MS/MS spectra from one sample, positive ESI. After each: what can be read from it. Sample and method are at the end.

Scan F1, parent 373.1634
strong (>30%): 181.0853 [C10H13O3+]
medium (5-30%): 151.0385 [C8H7O3+] 182.0889 193.0854 [C11H13O3+]
weak (<5%): 373.1625 [C21H25O6+ precursor]
ID: Likely formula C21H24O6 ([M+H]+, ion C21H25O6+). (p = 0.73). tR 7.5 min.

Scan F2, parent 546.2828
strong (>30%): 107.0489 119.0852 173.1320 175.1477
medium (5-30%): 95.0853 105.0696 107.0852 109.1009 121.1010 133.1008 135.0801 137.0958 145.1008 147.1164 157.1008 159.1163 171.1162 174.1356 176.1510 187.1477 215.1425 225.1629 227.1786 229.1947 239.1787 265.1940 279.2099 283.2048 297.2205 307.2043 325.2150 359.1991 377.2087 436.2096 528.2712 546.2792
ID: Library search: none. Formula candidates: C33H40NO6+, score 0.68; C26H45NO9P+, score 0.22. Under C33H40NO6+: peaks explained: 528.2712 C33H38NO5+, 436.2096 C26H30NO5+, 377.2087 C25H29O3+, 359.1991 C25H27O2+, 325.2150 C22H29O2+, 307.2043 C22H27O+, 297.2205 C21H29O+, 283.2048 C20H27O+, 279.2099 C21H27+, 265.1940 C20H25+, 239.1787 C18H23+, 229.1947 C17H25+, 227.1786 C17H23+, 225.1629 C17H21+, 215.1425 C15H19O+, 187.1477 C14H19+, 175.1477 C13H19+, 173.1320 C13H17+, 171.1162 C13H15+, 159.1163 C12H15+, 157.1008 C12H13+, 147.1164 C11H15+, 145.1008 C11H13+, 137.0958 C9H13O+, 135.0801 C9H11O+, 133.1008 C10H13+, 119.0852 C9H11+, 109.1009 C8H13+, 107.0852 C8H11+, 107.0489 C7H7O+, 105.0696 C8H9+, 95.0853 C7H11+. Precursor loses H2O to 528.2712. tR 7.6 min.

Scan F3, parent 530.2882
strong (>30%): 107.0488 [C7H7O+] 119.0852 [C9H11+] 133.1008 [C10H13+] 187.1476 [C14H19+] 241.0850 [C15H13O3+] 512.2775 [C33H38NO4+ (H2O lost)]
medium (5-30%): 81.0696 [C6H9+] 85.0645 [C5H9O+] 91.0539 [C7H7+] 95.0852 [C7H11+] 105.0695 [C8H9+] 107.0852 [C8H11+] 109.1009 [C8H13+] 111.0802 [C7H11O+] 121.0280 [C7H5O2+] 134.1041 145.1008 [C11H13+] 147.1163 [C11H15+] 149.0956 [C10H13O+] 153.0906 [C9H13O2+] 171.1010 [C9H15O3+] 171.1162 [C13H15+] 173.1319 [C13H17+] 175.1476 [C13H19+] 189.1116 [C9H17O4+] 189.1631 [C14H21+] 229.1945 [C17H25+] 240.1011 [C15H14NO2+] 256.0960 [C15H14NO3+] 335.2358 [C24H31O+] 379.2250 [C25H31O3+] 469.2708 [C32H37O3+ (CH3NO2 lost)] 485.2748 487.2823 [C32H39O4+ (HNCO lost)] 513.2756 530.2841 [C33H40NO5+ precursor]
ID: Likely formula C33H39NO5 ([M+H]+, ion C33H40NO5+). (p = 0.82). tR 7.6 min.

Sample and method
Species: Alternaria
Mass spectrometer: Q Exactive
Run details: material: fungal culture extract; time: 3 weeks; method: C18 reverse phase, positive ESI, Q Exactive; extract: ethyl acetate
Study: Chemical and Genetic Fungal Diversity
